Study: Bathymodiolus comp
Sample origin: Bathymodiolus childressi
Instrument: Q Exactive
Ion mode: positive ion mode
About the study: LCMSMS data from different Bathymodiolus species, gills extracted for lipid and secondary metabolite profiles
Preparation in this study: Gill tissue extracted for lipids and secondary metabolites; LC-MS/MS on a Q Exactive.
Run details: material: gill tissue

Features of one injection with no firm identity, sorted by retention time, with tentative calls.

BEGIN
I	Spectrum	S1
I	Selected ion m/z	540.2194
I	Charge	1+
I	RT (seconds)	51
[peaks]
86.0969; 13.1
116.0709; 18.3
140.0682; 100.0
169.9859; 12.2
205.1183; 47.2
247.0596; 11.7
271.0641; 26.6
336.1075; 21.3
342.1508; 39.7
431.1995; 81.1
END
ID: Small ions: 116.0709 C5H10NO2+, 86.0969 C5H12N+.

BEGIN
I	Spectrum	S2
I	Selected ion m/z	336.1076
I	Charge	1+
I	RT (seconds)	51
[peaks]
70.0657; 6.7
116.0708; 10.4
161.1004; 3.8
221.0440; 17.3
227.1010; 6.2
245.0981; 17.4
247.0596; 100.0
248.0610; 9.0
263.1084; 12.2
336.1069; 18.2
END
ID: Small ions: 116.0708 C5H10NO2+, 70.0657 C4H8N+.

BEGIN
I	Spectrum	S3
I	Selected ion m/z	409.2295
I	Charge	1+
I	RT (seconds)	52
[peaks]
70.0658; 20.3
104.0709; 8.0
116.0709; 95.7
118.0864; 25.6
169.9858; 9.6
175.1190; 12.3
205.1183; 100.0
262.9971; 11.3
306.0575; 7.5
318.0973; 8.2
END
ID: The ion at 205.1183 would be the monomer if this is a proton-bound dimer. Candidate ion formulas, none certain: C16H33N4O8+ (64% of fragment height). Small ions: 118.0864 C5H12NO2+, 116.0709 C5H10NO2+, 104.0709 C4H10NO2+, 70.0658 C4H8N+.

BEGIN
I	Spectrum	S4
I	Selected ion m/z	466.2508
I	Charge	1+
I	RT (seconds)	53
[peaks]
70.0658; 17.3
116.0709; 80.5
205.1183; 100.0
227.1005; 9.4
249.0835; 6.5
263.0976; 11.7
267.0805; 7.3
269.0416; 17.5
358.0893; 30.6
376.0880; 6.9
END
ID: Small ions: 116.0709 C5H10NO2+, 70.0658 C4H8N+.

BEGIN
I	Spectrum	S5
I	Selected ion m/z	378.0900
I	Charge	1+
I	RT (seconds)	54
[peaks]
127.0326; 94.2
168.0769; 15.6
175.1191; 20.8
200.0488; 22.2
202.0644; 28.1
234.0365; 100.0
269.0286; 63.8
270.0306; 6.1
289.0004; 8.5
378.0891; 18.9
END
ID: Likely formula C12H19N5O5S2 ([M+H]+, ion C12H20N5O5S2+).
Structure candidates for C12H19N5O5S2 [M+H]+, most likely first: 0.16 Cn1cnc(SSCC(N)C(=O)NCC(=O)O)c1CC(N)C(=O)O (in silico); 0.84 other
Peak assignments: 127.0326 C5H7N2S+; 168.0769 C7H10N3O2+; 175.1191 C6H15N4O2+; 200.0488 C7H10N3O2S+; 202.0644 C7H12N3O2S+; 234.0365 C7H12N3O2S2+; 378.0891 C12H20N5O5S2+ (precursor)

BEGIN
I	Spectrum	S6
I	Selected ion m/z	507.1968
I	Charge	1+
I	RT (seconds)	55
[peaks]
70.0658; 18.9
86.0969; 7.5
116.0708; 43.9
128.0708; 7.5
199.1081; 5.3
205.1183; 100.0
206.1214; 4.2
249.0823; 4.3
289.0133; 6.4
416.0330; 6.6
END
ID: Small ions: 128.0708 C6H10NO2+, 116.0708 C5H10NO2+, 86.0969 C5H12N+, 70.0658 C4H8N+.

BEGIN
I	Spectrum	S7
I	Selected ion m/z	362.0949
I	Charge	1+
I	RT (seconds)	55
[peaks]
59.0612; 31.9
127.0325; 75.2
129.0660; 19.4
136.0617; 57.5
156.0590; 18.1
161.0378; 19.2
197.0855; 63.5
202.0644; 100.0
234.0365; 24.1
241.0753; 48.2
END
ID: Ion formula probably C12H20N5O4S2+. Another ion of the same compound would help confirm this.
Peak assignments: 59.0612 C2H7N2+; 127.0325 C5H7N2S+; 129.0660 C5H9N2O2+; 156.0590 C6H10N3S+; 161.0378 C5H9N2O2S+; 202.0644 C7H12N3O2S+; 234.0365 C7H12N3O2S2+; 241.0753 C9H13N4O2S+

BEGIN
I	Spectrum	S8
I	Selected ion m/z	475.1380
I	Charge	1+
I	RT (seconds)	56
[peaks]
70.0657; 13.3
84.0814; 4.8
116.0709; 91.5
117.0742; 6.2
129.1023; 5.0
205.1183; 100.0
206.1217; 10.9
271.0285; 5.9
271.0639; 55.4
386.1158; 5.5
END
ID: Small ions: 116.0709 C5H10NO2+, 70.0657 C4H8N+.

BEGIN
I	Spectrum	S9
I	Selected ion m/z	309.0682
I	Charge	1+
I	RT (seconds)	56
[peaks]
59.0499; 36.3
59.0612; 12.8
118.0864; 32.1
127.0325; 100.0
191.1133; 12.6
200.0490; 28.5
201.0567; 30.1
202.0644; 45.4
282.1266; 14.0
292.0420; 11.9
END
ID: Precursor loses NH3 to 292.0420. Small ions: 118.0864 C5H12NO2+.

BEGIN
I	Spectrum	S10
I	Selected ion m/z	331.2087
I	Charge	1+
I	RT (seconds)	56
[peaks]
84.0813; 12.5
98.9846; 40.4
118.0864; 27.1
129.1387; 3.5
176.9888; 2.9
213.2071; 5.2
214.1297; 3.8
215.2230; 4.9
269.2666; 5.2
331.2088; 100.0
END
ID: Small ions: 129.1387 C7H17N2+, 118.0864 C5H12NO2+, 84.0813 C5H10N+.

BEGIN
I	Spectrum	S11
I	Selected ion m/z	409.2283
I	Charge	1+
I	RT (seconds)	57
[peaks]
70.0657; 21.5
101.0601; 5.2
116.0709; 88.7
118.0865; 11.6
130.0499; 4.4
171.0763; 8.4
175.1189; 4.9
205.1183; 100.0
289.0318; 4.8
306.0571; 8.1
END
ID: The ion at 205.1183 would be the monomer if this is a proton-bound dimer. Small ions: 118.0865 C5H12NO2+, 116.0709 C5H10NO2+, 101.0601 C5H9O2+, 70.0657 C4H8N+.

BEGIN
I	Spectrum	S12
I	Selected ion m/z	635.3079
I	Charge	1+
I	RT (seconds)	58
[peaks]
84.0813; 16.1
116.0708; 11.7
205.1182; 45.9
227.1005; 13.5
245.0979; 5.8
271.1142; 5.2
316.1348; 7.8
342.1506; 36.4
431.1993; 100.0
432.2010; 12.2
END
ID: Ion formula probably C34H43N4O8+. This spectrum alone may not be enough to confirm it.
Peak assignments: 84.0813 C5H10N+; 116.0708 C5H10NO2+; 205.1182 C8H17N2O4+; 271.1142 C8H19N2O8+; 316.1348 C21H18NO2+; 342.1506 C23H20NO2+; 431.1993 C26H27N2O4+

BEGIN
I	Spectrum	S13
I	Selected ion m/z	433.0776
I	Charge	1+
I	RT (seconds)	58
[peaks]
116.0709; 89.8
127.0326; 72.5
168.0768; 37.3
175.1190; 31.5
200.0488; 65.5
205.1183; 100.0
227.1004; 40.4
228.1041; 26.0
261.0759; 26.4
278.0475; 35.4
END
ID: Likely formula C14H20N6O4S3 ([M+H]+, ion C14H21N6O4S3+). A better scan would help confirm this.
Structure candidates for C14H20N6O4S3 [M+H]+, most likely first: 0.14 Cn1cnc(SSSc2ncn(C)c2CC(N)C(=O)O)c1CC(N)C(=O)O (in silico); 0.86 other
Peak assignments: 116.0709 C5H10NO2+; 127.0326 C5H7N2S+; 168.0768 C7H10N3O2+; 175.1190 C6H15N4O2+; 200.0488 C7H10N3O2S+; 205.1183 C8H17N2O4+; 228.1041 C9H16N4OS+•

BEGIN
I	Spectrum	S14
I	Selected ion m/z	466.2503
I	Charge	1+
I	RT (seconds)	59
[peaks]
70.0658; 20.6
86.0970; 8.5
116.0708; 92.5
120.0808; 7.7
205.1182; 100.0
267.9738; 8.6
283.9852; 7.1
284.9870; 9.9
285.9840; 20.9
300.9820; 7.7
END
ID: Small ions: 120.0808 C8H10N+, 116.0708 C5H10NO2+, 86.0970 C5H12N+, 70.0658 C4H8N+.

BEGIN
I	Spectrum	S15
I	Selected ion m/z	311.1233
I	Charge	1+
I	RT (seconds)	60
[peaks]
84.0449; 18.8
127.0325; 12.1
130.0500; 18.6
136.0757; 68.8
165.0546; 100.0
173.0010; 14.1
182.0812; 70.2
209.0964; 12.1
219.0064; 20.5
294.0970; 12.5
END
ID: [M+H]+ of C14H18N2O6, probably Glutamyltyrosine, NC(CCC(=O)NC(Cc1ccc(O)cc1)C(=O)O)C(=O)O.
Structure candidates for C14H18N2O6 [M+H]+, most likely first: 0.83 Glutamyltyrosine, NC(CCC(=O)NC(Cc1ccc(O)cc1)C(=O)O)C(=O)O; 0.17 other
Peak assignments: 84.0449 C4H6NO+; 130.0500 C5H8NO3+ (piece *C(=O)CCC(N)C(=O)O); 136.0757 C8H10NO+ tyrosine immonium; 165.0546 C9H9O3+ (piece *C(Cc1ccc(O)cc1)C(=O)O); 182.0812 C9H12NO3+ (piece *NC(Cc1ccc(O)cc1)C(=O)O)

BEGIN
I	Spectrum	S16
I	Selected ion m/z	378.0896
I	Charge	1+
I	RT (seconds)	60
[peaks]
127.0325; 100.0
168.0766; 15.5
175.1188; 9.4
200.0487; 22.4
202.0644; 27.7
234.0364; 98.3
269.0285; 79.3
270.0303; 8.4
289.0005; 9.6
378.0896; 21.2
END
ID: Likely formula C12H19N5O5S2 ([M+H]+, ion C12H20N5O5S2+).
Structure candidates for C12H19N5O5S2 [M+H]+, most likely first: 0.16 Cn1cnc(SSCC(N)C(=O)NCC(=O)O)c1CC(N)C(=O)O (in silico); 0.84 other
Peak assignments: 127.0325 C5H7N2S+; 168.0766 C7H10N3O2+; 175.1188 C6H15N4O2+; 200.0487 C7H10N3O2S+; 202.0644 C7H12N3O2S+; 234.0364 C7H12N3O2S2+; 378.0896 C12H20N5O5S2+ (precursor)

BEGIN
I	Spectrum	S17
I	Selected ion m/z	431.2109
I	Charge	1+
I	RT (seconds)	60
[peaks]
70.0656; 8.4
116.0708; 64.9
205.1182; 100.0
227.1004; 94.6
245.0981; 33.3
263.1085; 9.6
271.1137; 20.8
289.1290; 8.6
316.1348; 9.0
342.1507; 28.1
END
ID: Small ions: 116.0708 C5H10NO2+, 70.0656 C4H8N+.

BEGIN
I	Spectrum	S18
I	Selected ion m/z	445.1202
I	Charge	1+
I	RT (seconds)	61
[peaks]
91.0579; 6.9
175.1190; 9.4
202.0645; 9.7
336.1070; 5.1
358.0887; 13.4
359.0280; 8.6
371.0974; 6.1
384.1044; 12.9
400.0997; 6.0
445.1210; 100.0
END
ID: Tentatively alacepril, CC(=O)SCC(C)C(=O)N1CCCC1C(=O)NC(Cc1ccccc1)C(=O)O or a related isomer (C20H26N2O5S, [M+K]+). A better scan would help confirm this.
Structure candidates for C20H26N2O5S [M+K]+, most likely first: 0.51 alacepril, CC(=O)SCC(C)C(=O)N1CCCC1C(=O)NC(Cc1ccccc1)C(=O)O; 0.49 other
Peak assignments: 91.0579 C4H11S+; 202.0645 C10H13KNO+; 336.1070 C20H18NO2S+; 358.0887 C17H21KNO3S+ (loss of C3H5NO2); 371.0974 C18H22KNO3S+•; 384.1044 C19H23KNO3S+ (loss of CH3NO2); 400.0997 C19H23KNO4S+ (loss of CH3NO); 445.1210 C20H26KN2O5S+ (precursor)

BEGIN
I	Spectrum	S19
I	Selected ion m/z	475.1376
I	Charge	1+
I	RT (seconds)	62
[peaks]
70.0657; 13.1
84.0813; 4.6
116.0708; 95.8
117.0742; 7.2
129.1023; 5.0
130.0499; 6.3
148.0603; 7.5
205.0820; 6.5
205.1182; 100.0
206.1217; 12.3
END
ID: Small ions: 130.0499 C5H8NO3+, 129.1023 C6H13N2O+, 116.0708 C5H10NO2+, 70.0657 C4H8N+.

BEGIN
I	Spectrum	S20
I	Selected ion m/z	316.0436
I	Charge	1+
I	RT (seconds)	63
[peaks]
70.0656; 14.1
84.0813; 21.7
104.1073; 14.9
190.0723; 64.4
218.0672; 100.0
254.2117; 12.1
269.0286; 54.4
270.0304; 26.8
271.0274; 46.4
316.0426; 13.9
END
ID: Precursor loses H3PO4 to 218.0672. Small ions: 104.1073 C5H14NO+, 84.0813 C5H10N+, 70.0656 C4H8N+.

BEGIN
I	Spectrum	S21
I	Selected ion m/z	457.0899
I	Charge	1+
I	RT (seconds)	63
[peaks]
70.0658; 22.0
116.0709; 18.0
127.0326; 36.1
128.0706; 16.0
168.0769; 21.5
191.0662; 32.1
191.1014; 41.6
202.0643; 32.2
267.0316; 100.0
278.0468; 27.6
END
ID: Small ions: 168.0769 C7H10N3O2+, 128.0706 C6H10NO2+, 116.0709 C5H10NO2+, 70.0658 C4H8N+.

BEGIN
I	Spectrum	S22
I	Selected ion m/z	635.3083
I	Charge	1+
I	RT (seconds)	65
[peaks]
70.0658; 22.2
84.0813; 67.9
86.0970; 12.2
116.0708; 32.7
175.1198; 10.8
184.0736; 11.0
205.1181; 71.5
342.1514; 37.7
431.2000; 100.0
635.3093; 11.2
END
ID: Ion formula probably C34H43N4O8+. This spectrum alone may not be enough to confirm it.
Peak assignments: 70.0658 C4H8N+; 84.0813 C5H10N+; 86.0970 C5H12N+; 116.0708 C5H10NO2+; 175.1198 C6H15N4O2+; 184.0736 C9H12O4+•; 205.1181 C8H17N2O4+; 635.3093 C34H43N4O8+ (precursor)

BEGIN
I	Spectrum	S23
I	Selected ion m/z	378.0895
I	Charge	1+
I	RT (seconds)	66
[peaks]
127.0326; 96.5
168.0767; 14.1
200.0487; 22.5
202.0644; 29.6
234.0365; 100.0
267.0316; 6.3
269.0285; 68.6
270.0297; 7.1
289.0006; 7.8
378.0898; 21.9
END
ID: Likely formula C12H19N5O5S2 ([M+H]+, ion C12H20N5O5S2+).
Structure candidates for C12H19N5O5S2 [M+H]+, most likely first: 0.16 Cn1cnc(SSCC(N)C(=O)NCC(=O)O)c1CC(N)C(=O)O (in silico); 0.84 other
Peak assignments: 127.0326 C5H7N2S+; 168.0767 C7H10N3O2+; 200.0487 C7H10N3O2S+; 202.0644 C7H12N3O2S+; 234.0365 C7H12N3O2S2+; 378.0898 C12H20N5O5S2+ (precursor)

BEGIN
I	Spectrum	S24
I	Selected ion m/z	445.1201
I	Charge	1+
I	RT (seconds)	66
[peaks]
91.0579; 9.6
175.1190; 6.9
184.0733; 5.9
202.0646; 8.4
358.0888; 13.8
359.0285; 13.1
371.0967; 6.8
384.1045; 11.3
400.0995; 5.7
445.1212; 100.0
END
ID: Precursor loses CH3NO to 400.0995.

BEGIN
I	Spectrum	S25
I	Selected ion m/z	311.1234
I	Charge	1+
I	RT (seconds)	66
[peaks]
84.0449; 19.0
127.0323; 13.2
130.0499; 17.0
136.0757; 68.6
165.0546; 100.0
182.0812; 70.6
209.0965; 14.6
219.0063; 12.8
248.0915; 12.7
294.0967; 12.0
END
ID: [M+H]+ of C14H18N2O6; probably Glutamyltyrosine, NC(CCC(=O)NC(Cc1ccc(O)cc1)C(=O)O)C(=O)O or a near isomer. Class: Carboxylic acids and derivatives.
Structure candidates for C14H18N2O6 [M+H]+, most likely first: 0.33 Glutamyltyrosine, NC(CCC(=O)NC(Cc1ccc(O)cc1)C(=O)O)C(=O)O; 0.10 NC(=O)CCC(NC(Cc1ccc(O)cc1)C(=O)O)C(=O)O; 0.57 other
Peak assignments: 84.0449 C4H6NO+; 130.0499 C5H8NO3+; 136.0757 C8H10NO+; 165.0546 C9H9O3+; 182.0812 C9H12NO3+

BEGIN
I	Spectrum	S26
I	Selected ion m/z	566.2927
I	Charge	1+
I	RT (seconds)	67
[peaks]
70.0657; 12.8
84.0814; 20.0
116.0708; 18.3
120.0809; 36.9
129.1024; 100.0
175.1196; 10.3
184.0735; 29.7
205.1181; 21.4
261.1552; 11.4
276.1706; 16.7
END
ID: Ion formula probably C25H40N7O8+.
Peak assignments: 70.0657 C4H8N+; 84.0814 C5H10N+; 116.0708 C5H10NO2+; 120.0809 C8H10N+; 129.1024 C6H13N2O+; 175.1196 C6H15N4O2+; 184.0735 C9H12O4+•; 205.1181 C8H17N2O4+; 276.1706 C13H20N6O+•

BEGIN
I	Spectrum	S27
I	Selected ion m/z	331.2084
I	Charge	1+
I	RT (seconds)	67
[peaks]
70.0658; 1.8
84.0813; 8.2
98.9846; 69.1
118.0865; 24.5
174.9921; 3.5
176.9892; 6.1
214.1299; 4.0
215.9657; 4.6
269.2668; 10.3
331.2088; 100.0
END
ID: Small ions: 118.0865 C5H12NO2+, 84.0813 C5H10N+.

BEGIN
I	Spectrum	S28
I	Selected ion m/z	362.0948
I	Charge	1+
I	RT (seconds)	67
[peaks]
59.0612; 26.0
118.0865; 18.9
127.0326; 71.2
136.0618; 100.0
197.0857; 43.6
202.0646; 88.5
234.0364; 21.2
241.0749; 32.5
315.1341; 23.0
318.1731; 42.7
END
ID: Ion formula probably C12H20N5O4S2+. Another ion of the same compound would help confirm this.
Peak assignments: 59.0612 C2H7N2+; 118.0865 C5H12NO2+; 127.0326 C5H7N2S+; 202.0646 C7H12N3O2S+

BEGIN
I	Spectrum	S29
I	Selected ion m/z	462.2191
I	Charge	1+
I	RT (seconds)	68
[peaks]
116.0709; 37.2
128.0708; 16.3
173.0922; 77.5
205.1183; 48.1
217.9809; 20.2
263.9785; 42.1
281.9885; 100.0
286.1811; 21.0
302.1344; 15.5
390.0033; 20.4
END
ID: Likely formula C18H31N5O9 ([M+H]+, ion C18H32N5O9+). A better scan would help confirm this.
Structure candidates for C18H31N5O9 [M+H]+, most likely first: 0.28 Ala-gamma-Glu-meso-Dap-Ala, CC(N)C(=O)NC(CCC(=O)NC(CCCC(N)C(=O)O)C(=O)NC(C)C(=O)O)C(=O)O; 0.72 other
Peak assignments: 116.0709 C5H10NO2+; 128.0708 C6H10NO2+; 173.0922 C7H13N2O3+; 205.1183 C8H17N2O4+

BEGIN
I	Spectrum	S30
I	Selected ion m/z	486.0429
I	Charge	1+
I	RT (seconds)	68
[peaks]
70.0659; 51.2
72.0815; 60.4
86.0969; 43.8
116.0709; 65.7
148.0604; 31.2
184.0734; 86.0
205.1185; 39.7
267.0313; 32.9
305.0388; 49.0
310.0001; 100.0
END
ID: Small ions: 116.0709 C5H10NO2+, 86.0969 C5H12N+, 72.0815 C4H10N+, 70.0659 C4H8N+.

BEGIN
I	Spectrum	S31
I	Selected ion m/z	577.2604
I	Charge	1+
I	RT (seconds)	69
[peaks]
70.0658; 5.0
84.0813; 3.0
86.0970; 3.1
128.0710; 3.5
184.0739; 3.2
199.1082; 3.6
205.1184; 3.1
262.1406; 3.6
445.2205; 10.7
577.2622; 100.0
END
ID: Precursor loses C5H8O4 to 445.2205. Small ions: 128.0710 C6H10NO2+, 86.0970 C5H12N+, 84.0813 C5H10N+, 70.0658 C4H8N+.

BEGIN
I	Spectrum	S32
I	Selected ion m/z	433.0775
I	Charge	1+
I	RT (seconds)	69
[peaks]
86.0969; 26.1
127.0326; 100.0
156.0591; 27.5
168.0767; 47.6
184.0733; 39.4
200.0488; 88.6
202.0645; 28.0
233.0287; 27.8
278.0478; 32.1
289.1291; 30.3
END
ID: Small ions: 86.0969 C5H12N+.

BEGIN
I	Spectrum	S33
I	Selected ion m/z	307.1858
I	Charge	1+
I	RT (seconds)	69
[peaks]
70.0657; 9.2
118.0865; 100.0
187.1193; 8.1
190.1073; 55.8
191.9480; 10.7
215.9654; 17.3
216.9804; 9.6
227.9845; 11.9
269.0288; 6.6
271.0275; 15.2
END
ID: Small ions: 118.0865 C5H12NO2+, 70.0657 C4H8N+.

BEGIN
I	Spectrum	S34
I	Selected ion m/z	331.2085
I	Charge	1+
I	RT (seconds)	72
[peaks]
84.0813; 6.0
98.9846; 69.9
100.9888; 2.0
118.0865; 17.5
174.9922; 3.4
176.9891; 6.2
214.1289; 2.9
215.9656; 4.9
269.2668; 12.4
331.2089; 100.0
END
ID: Tentatively PPG (5), CC(O)COC(C)COC(C)COC(C)COC(C)CO or a related isomer (C15H32O6, [M+Na]+). Another ion of the same compound would help confirm this.
